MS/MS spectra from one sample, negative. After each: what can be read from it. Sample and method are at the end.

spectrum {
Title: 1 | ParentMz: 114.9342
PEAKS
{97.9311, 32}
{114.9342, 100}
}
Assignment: Reads as inorganic or metal-containing ion. This scan alone may not settle the call. Estimated probability 0.78. Retention time: 854 s. Collision energy 40.

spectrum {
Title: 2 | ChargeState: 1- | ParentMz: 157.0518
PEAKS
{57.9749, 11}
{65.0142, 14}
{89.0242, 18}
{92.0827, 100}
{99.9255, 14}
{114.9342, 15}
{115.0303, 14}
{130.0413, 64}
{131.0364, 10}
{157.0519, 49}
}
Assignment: Best ion formula, uncertain: C8H5N4-. Much of the strong signal is not assigned to this ion. Retention time: 886 s. Collision energy 40.

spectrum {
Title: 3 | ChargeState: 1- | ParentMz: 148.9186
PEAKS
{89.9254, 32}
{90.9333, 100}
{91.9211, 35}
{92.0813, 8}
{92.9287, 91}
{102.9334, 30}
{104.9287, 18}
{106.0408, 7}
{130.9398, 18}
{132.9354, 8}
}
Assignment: Reads as inorganic or metal-containing ion. Estimated probability 0.80. Retention time: 932 s. Collision energy 40.

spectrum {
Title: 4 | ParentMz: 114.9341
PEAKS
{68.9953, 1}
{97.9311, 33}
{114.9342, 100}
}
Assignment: Reads as inorganic or metal-containing ion. This scan alone may not settle the call. Estimated probability 0.78. Retention time: 842 s. Collision energy 40.

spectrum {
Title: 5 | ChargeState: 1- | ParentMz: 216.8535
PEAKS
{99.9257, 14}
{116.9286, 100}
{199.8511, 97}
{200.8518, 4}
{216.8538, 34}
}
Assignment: Reads as inorganic or metal-containing ion. Estimated probability 0.80. Retention time: 940 s. Collision energy 40.

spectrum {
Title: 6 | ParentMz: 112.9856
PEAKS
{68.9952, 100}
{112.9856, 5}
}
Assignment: [M-H]- of C2HF3O2, probably Trifluoroacetic acid, O=C(O)C(F)(F)F. Class: Carboxylic acids and derivatives. Estimated probability 0.81. Retention time: 929 s. Collision energy 40.
Peak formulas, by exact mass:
m/z 68.9952 CF3- (CO2 lost)
m/z 112.9856 C2F3O2- precursor
Candidates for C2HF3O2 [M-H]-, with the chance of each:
Trifluoroacetic acid, O=C(O)C(F)(F)F, p=0.81
other, p=0.19

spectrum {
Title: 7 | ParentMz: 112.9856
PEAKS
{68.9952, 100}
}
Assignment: [M-H]- of C2HF3O2, probably Trifluoroacetic acid, O=C(O)C(F)(F)F. Class: Carboxylic acids and derivatives. This scan alone may not settle the call. Estimated probability 0.77. Retention time: 894 s. Collision energy 40.
Peak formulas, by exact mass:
m/z 68.9952 CF3- (CO2 lost)
Candidates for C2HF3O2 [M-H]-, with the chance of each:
Trifluoroacetic acid, O=C(O)C(F)(F)F, p=0.77
other, p=0.23

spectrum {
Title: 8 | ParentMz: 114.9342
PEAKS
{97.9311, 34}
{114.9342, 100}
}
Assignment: Reads as inorganic or metal-containing ion. This scan alone may not settle the call. Estimated probability 0.78. Retention time: 935 s. Collision energy 40.

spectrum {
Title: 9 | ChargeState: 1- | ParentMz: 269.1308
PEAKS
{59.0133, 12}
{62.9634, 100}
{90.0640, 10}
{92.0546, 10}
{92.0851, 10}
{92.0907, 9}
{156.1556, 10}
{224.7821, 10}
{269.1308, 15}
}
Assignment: Best ion formula, uncertain: C14H22O3P-. This scan alone may not settle the call. Estimated probability 0.78. Retention time: 888 s. Collision energy 40.

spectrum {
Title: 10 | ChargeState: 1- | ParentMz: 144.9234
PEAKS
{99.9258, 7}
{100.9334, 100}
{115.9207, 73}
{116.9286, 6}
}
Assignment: Reads as inorganic or metal-containing ion. Estimated probability 0.80. Retention time: 888 s. Collision energy 40.

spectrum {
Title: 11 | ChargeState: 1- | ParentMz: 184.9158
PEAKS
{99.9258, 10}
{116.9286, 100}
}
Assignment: Reads as inorganic or metal-containing ion. Estimated probability 0.80. Retention time: 936 s. Collision energy 40.

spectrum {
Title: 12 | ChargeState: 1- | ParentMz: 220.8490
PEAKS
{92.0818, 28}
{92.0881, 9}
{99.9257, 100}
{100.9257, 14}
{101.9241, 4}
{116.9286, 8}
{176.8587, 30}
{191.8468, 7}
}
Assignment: Reads as inorganic or metal-containing ion. Estimated probability 0.80. Retention time: 890 s. Collision energy 40.

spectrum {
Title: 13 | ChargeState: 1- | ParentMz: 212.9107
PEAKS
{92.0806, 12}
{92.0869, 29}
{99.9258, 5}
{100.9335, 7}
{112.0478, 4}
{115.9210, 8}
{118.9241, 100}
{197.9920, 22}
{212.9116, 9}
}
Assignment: Reads as inorganic or metal-containing ion. This scan alone may not settle the call. Estimated probability 0.78. Retention time: 887 s. Collision energy 40.

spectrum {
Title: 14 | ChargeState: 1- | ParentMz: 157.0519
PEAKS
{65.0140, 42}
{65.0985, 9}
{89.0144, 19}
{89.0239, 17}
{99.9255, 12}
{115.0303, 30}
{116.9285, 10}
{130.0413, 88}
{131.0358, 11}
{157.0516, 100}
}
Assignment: C8H5N4-; most likely C8H6N4 as [M-H]-. No structure assigned. Estimated probability 0.82. Retention time: 939 s. Collision energy 40.
Peak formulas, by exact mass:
m/z 65.0140 C3HN2- (C5H4N2 lost)
m/z 130.0413 C7H4N3- (HCN lost)
m/z 157.0516 C8H5N4- precursor

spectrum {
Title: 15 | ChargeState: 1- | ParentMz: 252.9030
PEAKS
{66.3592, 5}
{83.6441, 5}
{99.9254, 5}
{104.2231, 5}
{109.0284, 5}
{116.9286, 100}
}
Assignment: Reads as inorganic or metal-containing ion. This scan alone may not settle the call. Estimated probability 0.78. Retention time: 881 s. Collision energy 40.

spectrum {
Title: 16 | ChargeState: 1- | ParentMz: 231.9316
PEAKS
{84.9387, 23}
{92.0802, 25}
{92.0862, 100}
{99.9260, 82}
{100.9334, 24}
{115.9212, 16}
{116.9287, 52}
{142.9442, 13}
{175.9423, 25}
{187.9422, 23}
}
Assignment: Reads as inorganic or metal-containing ion. Estimated probability 0.80. Retention time: 926 s. Collision energy 40.

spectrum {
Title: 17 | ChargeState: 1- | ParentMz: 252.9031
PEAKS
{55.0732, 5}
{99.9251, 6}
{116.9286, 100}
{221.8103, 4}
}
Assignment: Reads as inorganic or metal-containing ion. Estimated probability 0.65. Retention time: 892 s. Collision energy 40.

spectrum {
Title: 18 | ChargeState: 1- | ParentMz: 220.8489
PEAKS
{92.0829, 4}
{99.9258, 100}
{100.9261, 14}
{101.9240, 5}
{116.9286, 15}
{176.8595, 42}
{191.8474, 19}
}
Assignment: Reads as inorganic or metal-containing ion. Estimated probability 0.80. Retention time: 934 s. Collision energy 40.

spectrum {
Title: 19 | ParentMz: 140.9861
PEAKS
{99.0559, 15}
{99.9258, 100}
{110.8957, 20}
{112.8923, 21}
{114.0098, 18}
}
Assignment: Reads as inorganic or metal-containing ion. Estimated probability 0.80. Retention time: 924 s. Collision energy 40.

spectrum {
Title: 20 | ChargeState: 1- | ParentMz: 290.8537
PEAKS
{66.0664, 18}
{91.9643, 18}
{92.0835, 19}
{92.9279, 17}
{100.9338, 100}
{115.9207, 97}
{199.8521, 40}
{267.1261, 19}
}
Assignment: Reads as inorganic or metal-containing ion. Estimated probability 0.80. Retention time: 930 s. Collision energy 40.

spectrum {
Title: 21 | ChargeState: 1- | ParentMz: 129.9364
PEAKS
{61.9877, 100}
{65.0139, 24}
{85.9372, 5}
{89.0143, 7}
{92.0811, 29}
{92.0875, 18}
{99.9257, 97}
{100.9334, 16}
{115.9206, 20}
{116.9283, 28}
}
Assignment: Reads as inorganic or metal-containing ion. Estimated probability 0.80. Retention time: 879 s. Collision energy 40.

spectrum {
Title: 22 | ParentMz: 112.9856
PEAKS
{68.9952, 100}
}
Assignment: [M-H]- of C2HF3O2, probably Trifluoroacetic acid, O=C(O)C(F)(F)F. Estimated probability 0.81. Retention time: 917 s. Collision energy 40.
Peak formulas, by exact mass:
m/z 68.9952 CF3- (CO2 lost)
Candidates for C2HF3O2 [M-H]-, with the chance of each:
Trifluoroacetic acid, O=C(O)C(F)(F)F, p=0.81
other, p=0.19

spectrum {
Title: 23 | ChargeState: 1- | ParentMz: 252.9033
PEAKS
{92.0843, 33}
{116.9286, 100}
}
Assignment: Reads as inorganic or metal-containing ion. Estimated probability 0.80. Retention time: 938 s. Collision energy 40.

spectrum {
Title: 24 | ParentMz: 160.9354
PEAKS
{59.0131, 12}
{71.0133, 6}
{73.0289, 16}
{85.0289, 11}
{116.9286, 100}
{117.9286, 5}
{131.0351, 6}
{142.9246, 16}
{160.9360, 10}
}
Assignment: Reads as inorganic or metal-containing ion. Estimated probability 0.80. Retention time: 896 s. Collision energy 40.

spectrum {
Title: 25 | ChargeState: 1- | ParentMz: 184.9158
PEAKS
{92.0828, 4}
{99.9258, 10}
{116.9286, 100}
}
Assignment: Reads as inorganic or metal-containing ion. Estimated probability 0.80. Retention time: 894 s. Collision energy 40.

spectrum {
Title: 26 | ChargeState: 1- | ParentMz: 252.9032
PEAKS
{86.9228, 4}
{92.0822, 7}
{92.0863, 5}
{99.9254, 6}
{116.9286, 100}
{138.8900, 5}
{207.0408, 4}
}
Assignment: Reads as inorganic or metal-containing ion. Estimated probability 0.80. Retention time: 914 s. Collision energy 40.

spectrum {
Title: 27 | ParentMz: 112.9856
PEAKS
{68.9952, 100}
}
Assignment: [M-H]- of C2HF3O2, probably Trifluoroacetic acid, O=C(O)C(F)(F)F. Class: Carboxylic acids and derivatives. This scan alone may not settle the call. Estimated probability 0.77. Retention time: 871 s. Collision energy 40.
Peak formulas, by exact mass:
m/z 68.9952 CF3- (CO2 lost)
Candidates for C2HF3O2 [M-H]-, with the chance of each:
Trifluoroacetic acid, O=C(O)C(F)(F)F, p=0.77
other, p=0.23

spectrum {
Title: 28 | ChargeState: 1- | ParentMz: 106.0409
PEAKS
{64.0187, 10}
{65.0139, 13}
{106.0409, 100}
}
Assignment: C5H4N3-; most likely C5H5N3 as [M-H]-. No structure assigned. Estimated probability 0.98. Retention time: 886 s. Collision energy 40.
Peak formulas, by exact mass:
m/z 64.0187 C4H2N- (CH2N2 lost)
m/z 65.0139 C3HN2- (C2H3N lost)
m/z 106.0409 C5H4N3- precursor
Candidates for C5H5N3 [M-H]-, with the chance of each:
2-(1-aminoethylidene)propanedinitrile, CC(N)=C(C#N)C#N, p=0.06
CC(CC#N)=NC#N (in silico), p=0.05
other, p=0.89

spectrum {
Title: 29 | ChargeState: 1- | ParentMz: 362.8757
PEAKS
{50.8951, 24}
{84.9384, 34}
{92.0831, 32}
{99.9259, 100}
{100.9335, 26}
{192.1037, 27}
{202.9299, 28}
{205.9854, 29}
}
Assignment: Reads as inorganic or metal-containing ion. Estimated probability 0.80. Retention time: 886 s. Collision energy 40.

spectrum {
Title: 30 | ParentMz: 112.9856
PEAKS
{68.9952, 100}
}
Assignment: [M-H]- of C2HF3O2, probably Trifluoroacetic acid, O=C(O)C(F)(F)F. Class: Carboxylic acids and derivatives. This scan alone may not settle the call. Estimated probability 0.77. Retention time: 882 s. Collision energy 40.
Peak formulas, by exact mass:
m/z 68.9952 CF3- (CO2 lost)
Candidates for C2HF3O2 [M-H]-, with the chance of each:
Trifluoroacetic acid, O=C(O)C(F)(F)F, p=0.77
other, p=0.23

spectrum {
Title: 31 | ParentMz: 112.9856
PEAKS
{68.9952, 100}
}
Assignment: [M-H]- of C2HF3O2, probably Trifluoroacetic acid, O=C(O)C(F)(F)F. Class: Carboxylic acids and derivatives. Estimated probability 0.81. Retention time: 940 s. Collision energy 40.
Peak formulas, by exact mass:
m/z 68.9952 CF3- (CO2 lost)
Candidates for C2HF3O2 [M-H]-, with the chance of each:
Trifluoroacetic acid, O=C(O)C(F)(F)F, p=0.81
other, p=0.19

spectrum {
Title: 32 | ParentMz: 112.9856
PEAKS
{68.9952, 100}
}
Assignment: [M-H]- of C2HF3O2, probably Trifluoroacetic acid, O=C(O)C(F)(F)F. Estimated probability 0.81. Retention time: 849 s. Collision energy 40.
Peak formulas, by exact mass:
m/z 68.9952 CF3- (CO2 lost)
Candidates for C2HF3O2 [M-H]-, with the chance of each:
Trifluoroacetic acid, O=C(O)C(F)(F)F, p=0.81
other, p=0.19

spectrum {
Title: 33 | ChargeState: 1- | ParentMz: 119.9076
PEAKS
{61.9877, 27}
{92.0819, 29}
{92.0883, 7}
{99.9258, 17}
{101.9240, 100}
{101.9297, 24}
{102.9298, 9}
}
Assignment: Reads as inorganic or metal-containing ion. Estimated probability 0.80. The spectrum may be mixed. Retention time: 893 s. Collision energy 40.

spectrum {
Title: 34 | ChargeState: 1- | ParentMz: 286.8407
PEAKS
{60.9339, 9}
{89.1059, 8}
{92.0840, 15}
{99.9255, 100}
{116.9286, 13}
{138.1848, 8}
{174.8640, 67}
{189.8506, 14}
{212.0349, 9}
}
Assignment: Reads as inorganic or metal-containing ion. Estimated probability 0.80. Retention time: 932 s. Collision energy 40.

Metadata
Sample origin: Canis lupus familiaris
Acquired on: Thermo Q Exactive Orbitrap
Study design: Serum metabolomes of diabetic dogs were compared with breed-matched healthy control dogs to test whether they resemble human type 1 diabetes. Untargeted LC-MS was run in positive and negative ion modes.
Material: serum
Sample metadata: chromatography: Reversed phase; ACE Excel 2 C18-PFP (100 x 2.1mm, 2um)
Project: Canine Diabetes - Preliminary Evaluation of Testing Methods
